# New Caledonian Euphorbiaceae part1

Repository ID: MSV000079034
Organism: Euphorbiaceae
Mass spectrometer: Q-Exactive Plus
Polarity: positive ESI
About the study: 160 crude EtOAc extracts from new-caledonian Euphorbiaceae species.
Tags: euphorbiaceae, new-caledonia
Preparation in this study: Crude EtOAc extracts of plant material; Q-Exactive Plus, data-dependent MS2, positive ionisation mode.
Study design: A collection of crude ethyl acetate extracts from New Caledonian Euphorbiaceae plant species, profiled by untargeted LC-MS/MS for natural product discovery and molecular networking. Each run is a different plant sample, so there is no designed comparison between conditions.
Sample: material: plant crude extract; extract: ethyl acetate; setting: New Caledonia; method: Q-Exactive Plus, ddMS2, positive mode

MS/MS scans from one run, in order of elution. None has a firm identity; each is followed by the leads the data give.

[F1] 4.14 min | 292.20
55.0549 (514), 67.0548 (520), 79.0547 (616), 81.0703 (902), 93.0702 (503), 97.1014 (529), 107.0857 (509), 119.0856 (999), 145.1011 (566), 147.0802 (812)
Best ion formula, uncertain: C18H27O3+. What was isolated is the M+1 isotope of that ion. (p = 0.80)

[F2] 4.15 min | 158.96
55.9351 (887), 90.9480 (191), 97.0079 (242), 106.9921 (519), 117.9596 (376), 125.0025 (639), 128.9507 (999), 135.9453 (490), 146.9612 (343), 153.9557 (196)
Reads as inorganic or metal-containing ion. (p = 0.80)

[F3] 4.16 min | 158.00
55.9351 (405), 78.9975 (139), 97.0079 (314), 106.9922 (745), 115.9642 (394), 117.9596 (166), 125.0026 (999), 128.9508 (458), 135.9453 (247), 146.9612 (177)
Reads as inorganic or metal-containing ion. (p = 0.80)

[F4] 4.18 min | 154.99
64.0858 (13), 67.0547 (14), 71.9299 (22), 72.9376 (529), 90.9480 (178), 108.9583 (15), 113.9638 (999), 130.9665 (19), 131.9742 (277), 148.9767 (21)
Reads as inorganic or metal-containing ion. (p = 0.80)

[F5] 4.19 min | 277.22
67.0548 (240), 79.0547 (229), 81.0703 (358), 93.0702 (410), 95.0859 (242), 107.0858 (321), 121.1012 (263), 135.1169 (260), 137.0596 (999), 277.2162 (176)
Low-mass fragments fit 67.0548 C5H7+. No formula scored well. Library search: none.

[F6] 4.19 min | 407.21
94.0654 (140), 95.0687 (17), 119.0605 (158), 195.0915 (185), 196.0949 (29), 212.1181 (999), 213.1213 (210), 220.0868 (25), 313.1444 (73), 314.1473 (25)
Low-mass fragments fit 119.0605 C7H7N2+, 94.0654 C6H8N+. No formula scored well. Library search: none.

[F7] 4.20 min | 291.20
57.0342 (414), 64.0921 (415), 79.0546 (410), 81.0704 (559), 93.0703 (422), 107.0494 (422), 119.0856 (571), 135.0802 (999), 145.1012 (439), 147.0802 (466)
Low-mass fragments fit 81.0704 C6H9+, 79.0546 C6H7+, 57.0342 C3H5O+. No formula scored well. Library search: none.

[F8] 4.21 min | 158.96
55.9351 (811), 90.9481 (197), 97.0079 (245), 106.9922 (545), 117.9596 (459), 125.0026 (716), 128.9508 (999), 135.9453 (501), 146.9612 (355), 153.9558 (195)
Reads as inorganic or metal-containing ion. (p = 0.80)

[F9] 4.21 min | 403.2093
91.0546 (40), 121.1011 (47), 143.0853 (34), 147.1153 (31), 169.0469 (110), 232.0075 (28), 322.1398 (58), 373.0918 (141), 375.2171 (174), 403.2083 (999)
Low-mass fragments fit 143.0853 C11H11+, 91.0546 C7H7+. No formula scored well. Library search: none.

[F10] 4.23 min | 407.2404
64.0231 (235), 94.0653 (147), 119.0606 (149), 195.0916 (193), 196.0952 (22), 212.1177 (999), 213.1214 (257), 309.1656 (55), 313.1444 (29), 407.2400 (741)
Low-mass fragments fit 119.0606 C7H7N2+, 94.0653 C6H8N+. No formula scored well. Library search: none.

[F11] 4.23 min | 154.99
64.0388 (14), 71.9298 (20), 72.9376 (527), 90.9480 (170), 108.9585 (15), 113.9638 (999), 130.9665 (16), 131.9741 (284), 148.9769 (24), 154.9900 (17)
Reads as inorganic or metal-containing ion. (p = 0.80)

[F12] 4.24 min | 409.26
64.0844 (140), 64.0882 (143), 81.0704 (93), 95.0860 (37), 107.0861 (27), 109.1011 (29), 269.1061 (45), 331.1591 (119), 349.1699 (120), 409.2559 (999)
Low-mass fragments fit 109.1011 C8H13+, 107.0861 C8H11+, 95.0860 C7H11+, 81.0704 C6H9+. No formula scored well. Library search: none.

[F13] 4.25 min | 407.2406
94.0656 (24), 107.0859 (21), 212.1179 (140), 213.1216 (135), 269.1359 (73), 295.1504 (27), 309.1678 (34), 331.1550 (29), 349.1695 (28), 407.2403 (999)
Low-mass fragments fit 107.0859 C8H11+, 94.0656 C6H8N+. No formula scored well. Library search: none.

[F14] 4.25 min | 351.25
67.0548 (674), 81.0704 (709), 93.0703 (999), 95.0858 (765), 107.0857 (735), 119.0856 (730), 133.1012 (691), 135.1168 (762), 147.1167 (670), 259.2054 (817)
Low-mass fragments fit 119.0856 C9H11+, 107.0857 C8H11+, 95.0858 C7H11+, 93.0703 C7H9+, 81.0704 C6H9+, 67.0548 C5H7+. No formula scored well. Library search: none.

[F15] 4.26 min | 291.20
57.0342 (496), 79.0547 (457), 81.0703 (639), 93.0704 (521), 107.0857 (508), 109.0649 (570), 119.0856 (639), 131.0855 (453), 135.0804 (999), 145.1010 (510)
Low-mass fragments fit 81.0703 C6H9+, 79.0547 C6H7+, 57.0342 C3H5O+. No formula scored well. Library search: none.

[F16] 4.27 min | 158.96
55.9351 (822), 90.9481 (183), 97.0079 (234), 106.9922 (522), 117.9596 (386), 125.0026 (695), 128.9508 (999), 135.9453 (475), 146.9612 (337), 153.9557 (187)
Reads as inorganic or metal-containing ion. (p = 0.80)

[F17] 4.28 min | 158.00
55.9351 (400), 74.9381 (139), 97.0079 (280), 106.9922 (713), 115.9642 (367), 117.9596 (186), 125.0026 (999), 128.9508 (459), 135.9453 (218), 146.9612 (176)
Reads as inorganic or metal-containing ion. (p = 0.80)

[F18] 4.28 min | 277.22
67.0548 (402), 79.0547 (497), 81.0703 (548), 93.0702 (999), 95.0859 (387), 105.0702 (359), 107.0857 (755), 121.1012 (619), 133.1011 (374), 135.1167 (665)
Low-mass fragments fit 67.0548 C5H7+. No formula scored well. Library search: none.

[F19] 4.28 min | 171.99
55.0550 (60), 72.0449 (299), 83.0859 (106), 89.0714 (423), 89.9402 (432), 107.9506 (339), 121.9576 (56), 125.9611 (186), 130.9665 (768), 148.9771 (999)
Reads as inorganic or metal-containing ion. (p = 0.80)

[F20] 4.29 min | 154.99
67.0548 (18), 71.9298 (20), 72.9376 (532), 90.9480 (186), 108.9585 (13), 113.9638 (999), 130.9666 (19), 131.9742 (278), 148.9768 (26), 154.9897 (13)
Reads as inorganic or metal-containing ion. (p = 0.80)

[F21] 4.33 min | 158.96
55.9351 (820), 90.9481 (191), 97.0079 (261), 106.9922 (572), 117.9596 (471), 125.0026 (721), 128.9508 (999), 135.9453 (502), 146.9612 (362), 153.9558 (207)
Reads as inorganic or metal-containing ion. (p = 0.80)

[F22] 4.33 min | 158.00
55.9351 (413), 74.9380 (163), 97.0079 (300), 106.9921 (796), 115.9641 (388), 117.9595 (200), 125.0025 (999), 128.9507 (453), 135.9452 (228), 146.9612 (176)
Reads as inorganic or metal-containing ion. (p = 0.80)

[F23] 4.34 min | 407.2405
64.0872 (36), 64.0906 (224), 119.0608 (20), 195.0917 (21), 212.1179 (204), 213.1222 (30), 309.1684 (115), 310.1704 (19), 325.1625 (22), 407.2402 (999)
Low-mass fragments fit 119.0608 C7H7N2+. No formula scored well. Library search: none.

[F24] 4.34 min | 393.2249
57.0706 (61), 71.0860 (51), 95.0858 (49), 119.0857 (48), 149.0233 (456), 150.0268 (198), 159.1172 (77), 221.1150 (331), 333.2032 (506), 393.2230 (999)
Low-mass fragments fit 159.1172 C12H15+, 119.0857 C9H11+, 95.0858 C7H11+, 71.0860 C5H11+, 57.0706 C4H9+. No formula scored well. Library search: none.

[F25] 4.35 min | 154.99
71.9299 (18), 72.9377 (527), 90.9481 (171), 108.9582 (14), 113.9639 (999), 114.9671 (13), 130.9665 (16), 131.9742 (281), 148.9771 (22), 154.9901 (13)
Reads as inorganic or metal-containing ion. (p = 0.80)

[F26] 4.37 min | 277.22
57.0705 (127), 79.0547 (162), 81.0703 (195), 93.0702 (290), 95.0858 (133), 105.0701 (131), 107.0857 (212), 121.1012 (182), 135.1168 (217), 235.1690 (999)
Low-mass fragments fit 57.0705 C4H9+. No formula scored well. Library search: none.

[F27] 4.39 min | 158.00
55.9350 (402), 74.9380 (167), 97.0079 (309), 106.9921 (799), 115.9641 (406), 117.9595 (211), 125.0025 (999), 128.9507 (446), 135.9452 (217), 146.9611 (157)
Reads as inorganic or metal-containing ion. (p = 0.80)

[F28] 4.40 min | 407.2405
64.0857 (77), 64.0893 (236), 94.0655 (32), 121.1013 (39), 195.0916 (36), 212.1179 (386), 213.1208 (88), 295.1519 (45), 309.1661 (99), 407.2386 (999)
Low-mass fragments fit 94.0655 C6H8N+. No formula scored well. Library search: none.

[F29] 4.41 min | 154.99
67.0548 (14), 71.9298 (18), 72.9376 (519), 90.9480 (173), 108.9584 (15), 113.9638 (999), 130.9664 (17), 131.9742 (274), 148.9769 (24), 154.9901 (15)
Reads as inorganic or metal-containing ion. (p = 0.80)

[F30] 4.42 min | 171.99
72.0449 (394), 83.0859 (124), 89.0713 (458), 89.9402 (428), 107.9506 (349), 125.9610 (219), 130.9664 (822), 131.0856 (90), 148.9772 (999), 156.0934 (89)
Reads as inorganic or metal-containing ion. (p = 0.80)

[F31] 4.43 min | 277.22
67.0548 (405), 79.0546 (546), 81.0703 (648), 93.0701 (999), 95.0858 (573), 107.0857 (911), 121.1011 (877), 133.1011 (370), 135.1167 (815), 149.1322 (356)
Low-mass fragments fit 67.0548 C5H7+. No formula scored well. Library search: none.

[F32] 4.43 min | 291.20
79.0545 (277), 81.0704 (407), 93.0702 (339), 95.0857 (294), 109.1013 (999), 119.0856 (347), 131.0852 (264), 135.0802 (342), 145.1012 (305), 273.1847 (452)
Low-mass fragments fit 81.0704 C6H9+, 79.0545 C6H7+. No formula scored well. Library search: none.

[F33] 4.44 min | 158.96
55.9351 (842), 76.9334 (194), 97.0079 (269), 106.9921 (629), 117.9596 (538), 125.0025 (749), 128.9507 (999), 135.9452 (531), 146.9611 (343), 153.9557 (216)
Reads as inorganic or metal-containing ion. (p = 0.80)

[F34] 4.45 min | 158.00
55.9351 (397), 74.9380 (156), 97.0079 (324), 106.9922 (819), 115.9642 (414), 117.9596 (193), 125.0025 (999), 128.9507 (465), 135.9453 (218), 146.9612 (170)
Reads as inorganic or metal-containing ion. (p = 0.80)
